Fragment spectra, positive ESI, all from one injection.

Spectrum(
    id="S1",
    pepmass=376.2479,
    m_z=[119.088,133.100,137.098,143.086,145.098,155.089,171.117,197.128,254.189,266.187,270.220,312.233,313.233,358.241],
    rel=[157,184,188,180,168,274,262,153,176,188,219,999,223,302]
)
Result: Ion formula C22H34NO4+; adduct and structure open. Some main peaks are unassigned, so the spectrum may be mixed. Observed at 3.4 min.

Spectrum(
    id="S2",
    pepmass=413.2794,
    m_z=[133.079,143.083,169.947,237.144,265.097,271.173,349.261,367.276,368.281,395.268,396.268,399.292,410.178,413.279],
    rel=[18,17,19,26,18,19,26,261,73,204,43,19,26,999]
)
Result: C25H37N2O3+; most likely C25H36N2O3 as [M+H]+. No structure assigned. Observed at 3.4 min.
Annotated peaks: 349.261: C24H33N2+ (CH2O2 + H2O lost) | 367.276: C24H35N2O+ (CH2O2 lost) | 395.268: C25H35N2O2+ (H2O lost) | 413.279: C25H37N2O3+ (precursor)

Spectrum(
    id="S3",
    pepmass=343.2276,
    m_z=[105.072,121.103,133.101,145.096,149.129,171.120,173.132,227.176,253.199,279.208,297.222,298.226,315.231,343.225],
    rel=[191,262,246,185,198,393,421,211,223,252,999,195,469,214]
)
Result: Mass differences fit CO to 315.231, CH2O2 to 297.222. Small ions: 173.132 C13H17+, 133.101 C10H13+. Observed at 3.5 min.

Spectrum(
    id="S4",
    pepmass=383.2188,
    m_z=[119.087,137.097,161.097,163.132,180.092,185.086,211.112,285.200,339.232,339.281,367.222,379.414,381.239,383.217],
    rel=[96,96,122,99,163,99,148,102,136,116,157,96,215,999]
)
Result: Tentative composition C22H32NaO4+. Observed at 3.6 min.

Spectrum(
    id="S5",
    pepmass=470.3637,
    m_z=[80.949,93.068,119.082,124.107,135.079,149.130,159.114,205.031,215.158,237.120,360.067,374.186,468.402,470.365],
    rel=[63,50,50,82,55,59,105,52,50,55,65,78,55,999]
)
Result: Tentative composition C30H48NO3+. This scan alone may not settle the call. Observed at 3.6 min.

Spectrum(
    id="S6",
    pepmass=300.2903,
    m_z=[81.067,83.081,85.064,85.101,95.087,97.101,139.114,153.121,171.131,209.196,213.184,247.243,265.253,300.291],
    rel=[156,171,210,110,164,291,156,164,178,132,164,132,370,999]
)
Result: Ion formula C18H38NO2+; adduct and structure open. Observed at 3.6 min.

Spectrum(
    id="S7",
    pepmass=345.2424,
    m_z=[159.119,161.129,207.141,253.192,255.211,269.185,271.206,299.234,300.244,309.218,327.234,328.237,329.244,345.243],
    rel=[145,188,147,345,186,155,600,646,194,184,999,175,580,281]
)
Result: Ion formula C22H33O3+; adduct and structure open. This scan alone may not settle the call. Observed at 3.7 min.

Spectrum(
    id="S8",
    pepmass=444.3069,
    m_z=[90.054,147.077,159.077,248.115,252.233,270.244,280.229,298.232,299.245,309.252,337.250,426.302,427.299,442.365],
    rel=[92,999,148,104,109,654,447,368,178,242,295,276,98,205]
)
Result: Small ions: 90.054 C3H8NO2+. Observed at 4.1 min.

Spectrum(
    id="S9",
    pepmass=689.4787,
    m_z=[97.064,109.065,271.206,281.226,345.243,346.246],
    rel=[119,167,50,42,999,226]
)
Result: Tentative composition C44H65O6+. Observed at 4.1 min.
Annotated peaks: 97.064: C6H9O+ | 109.065: C7H9O+ | 271.206: C19H27O+ | 281.226: C21H29+ | 345.243: C22H33O3+

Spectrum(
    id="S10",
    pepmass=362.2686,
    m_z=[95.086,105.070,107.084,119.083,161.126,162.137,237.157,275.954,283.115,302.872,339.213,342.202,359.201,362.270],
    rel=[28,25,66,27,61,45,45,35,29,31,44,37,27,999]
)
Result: Ion formula C22H36NO3+; adduct and structure open. Observed at 4.3 min.

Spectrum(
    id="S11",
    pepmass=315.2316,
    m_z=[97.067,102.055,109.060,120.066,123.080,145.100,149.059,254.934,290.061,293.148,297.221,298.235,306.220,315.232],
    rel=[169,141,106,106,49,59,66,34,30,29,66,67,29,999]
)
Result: Ion formula C21H31O2+; adduct and structure open. Observed at 4.4 min.

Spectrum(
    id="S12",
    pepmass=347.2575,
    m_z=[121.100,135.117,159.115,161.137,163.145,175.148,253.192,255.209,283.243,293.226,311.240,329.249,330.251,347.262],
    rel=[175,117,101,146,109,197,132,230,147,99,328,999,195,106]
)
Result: Tentative composition C22H35O3+. This scan alone may not settle the call. Observed at 4.7 min.

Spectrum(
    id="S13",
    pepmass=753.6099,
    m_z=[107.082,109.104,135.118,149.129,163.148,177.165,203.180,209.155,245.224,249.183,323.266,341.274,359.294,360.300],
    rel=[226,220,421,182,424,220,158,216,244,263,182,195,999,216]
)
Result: Small ions: 163.148 C12H19+. Observed at 5.2 min.

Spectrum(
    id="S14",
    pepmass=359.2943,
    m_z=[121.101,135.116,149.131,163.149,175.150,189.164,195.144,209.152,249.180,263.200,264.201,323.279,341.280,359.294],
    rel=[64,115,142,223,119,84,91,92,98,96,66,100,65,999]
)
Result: Ion formula C24H39O2+; adduct and structure open. Observed at 5.3 min.

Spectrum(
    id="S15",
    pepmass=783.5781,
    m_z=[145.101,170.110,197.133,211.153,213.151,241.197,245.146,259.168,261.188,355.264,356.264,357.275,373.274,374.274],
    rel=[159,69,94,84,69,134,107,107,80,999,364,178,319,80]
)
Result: Tentatively CC(CCC(=O)O)C1CCC2C3C(O)CC4CC(OC(=O)CCC(C)C5CCC6C7C(O)CC8CC(O)CCC8(C)C7CC(O)C56C)CCC4(C)C3CCC12C or a related isomer (C48H78O8, [M+H]+). This scan alone may not settle the call. Observed at 5.9 min.
Chance of each structure for C48H78O8 [M+H]+: 0.31 CC(CCC(=O)O)C1CCC2C3C(O)CC4CC(OC(=O)CCC(C)C5CCC6C7C(O)CC8CC(O)CCC8(C)C7CC(O)C56C)CCC4(C)C3CCC12C | 0.08 CC(CCC(=O)OC1CCC2(C)C(C1)CC(O)C1C2CC(O)C2(C)C(C(C)CCC(=O)O)CCC12)C1CCC2C3CCC4CC(O)CCC4(C)C3CC(O)C12C | 0.05 CC(CCC(=O)OC1CCC2(C)C(C1)CC(O)C1C2CC(O)C2(C)C(C(C)CCC(=O)O)CCC12)C1CCC2C3C(O)CC4CC(O)CCC4(C)C3CCC12C | 0.56 something else
Annotated peaks: 145.101: C11H13+ | 197.133: C15H17+ | 259.168: C17H23O2+ | 355.264: C24H35O2+ | 373.274: C24H37O3+

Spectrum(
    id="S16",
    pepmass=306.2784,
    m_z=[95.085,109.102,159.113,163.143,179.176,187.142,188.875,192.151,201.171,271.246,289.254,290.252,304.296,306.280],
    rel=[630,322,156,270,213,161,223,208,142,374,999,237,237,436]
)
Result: Ion formula C20H36NO+; adduct and structure open. Some main peaks are unassigned, so the spectrum may be mixed. Observed at 6.2 min.

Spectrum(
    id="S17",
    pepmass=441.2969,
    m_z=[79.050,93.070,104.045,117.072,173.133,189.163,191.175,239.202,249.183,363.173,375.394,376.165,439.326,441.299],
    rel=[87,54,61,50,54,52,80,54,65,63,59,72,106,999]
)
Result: Small ions: 173.133 C13H17+, 93.070 C7H9+. Observed at 6.4 min.

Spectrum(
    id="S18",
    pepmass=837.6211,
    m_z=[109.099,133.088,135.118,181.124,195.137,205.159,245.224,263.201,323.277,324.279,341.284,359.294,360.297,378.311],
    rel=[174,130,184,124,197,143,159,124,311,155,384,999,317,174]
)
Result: Tentative composition C52H85O8+. Observed at 6.4 min.
Annotated peaks: 195.137: C12H19O2+ | 205.159: C14H21O+ | 245.224: C18H29+ | 263.201: C17H27O2+ | 341.284: C24H37O+ | 359.294: C24H39O2+ | 378.311: C24H42O3+•

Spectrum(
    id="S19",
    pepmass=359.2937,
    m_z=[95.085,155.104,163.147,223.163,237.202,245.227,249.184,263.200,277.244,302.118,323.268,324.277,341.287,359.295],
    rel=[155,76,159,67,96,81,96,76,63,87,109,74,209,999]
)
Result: Tentative composition C24H39O2+. Observed at 6.4 min.

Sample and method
Organism: Homo sapiens
Mass spectrometer: maXis
Study design: Fecal samples from a twin cohort were analysed by untargeted LC-MS to find non-invasive biomarkers of disease severity in non-alcoholic fatty liver disease. Healthy participants are compared with people with liver cirrhosis.
Method: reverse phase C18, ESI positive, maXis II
Material: feces
Clinical group: healthy
Extract: methanol-water (1:1)
Project: twin study
